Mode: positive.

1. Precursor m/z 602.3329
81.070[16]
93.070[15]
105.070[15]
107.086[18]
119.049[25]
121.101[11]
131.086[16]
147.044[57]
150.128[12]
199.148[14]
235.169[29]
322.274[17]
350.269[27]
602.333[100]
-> Formula candidates: C33H48NO9+, score 0.83. If C33H48NO9+: peaks explained: 350.269 C21H36NO3+, 322.274 C20H36NO2+, 235.169 C15H23O2+, 199.148 C15H19+, 150.128 C10H16N+, 147.044 C9H7O2+, 131.086 C10H11+, 121.101 C9H13+, 119.049 C8H7O+, 107.086 C8H11+, 105.070 C8H9+, 93.070 C7H9+, 81.070 C6H9+. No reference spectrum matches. It comes off at 300 s.

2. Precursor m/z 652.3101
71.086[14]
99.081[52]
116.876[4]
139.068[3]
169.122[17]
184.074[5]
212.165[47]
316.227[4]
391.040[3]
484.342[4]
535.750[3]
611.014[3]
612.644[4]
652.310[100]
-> Low-mass fragments fit 169.122 C10H17O2+, 99.081 C6H11O+, 71.086 C5H11+. No formula scored well. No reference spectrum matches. It comes off at 318 s.

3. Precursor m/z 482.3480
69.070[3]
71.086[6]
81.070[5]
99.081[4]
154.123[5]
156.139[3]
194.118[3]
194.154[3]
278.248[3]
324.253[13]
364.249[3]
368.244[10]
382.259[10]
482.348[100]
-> Formula candidates: C27H48NO6+, score 0.87. If C27H48NO6+: fragments: 382.259 C21H36NO5+, 368.244 C20H34NO5+, 364.249 C21H34NO4+, 324.253 C19H34NO3+, 278.248 C18H32NO+, 194.154 C12H20NO+, 194.118 C11H16NO2+, 156.139 C9H18NO+, 154.123 C9H16NO+, 99.081 C6H11O+, 81.070 C6H9+, 71.086 C5H11+, 69.070 C5H9+. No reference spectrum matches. It comes off at 320 s.

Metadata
Source: Methylobacter tundripaludum
MS platform: Q-Exactive
Preparation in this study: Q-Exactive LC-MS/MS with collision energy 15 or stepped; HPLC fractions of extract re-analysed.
Study design: Non-targeted MS/MS screening of natural products from the methanotroph Methylobacter tundripaludum. Wild type, a knockout mutant and 15N-labelled cultures were analysed, along with chromatographic fractions for structure elucidation.
Method: stepped collision energy
Study: Methylobacter Natural Product Discovery
Accession: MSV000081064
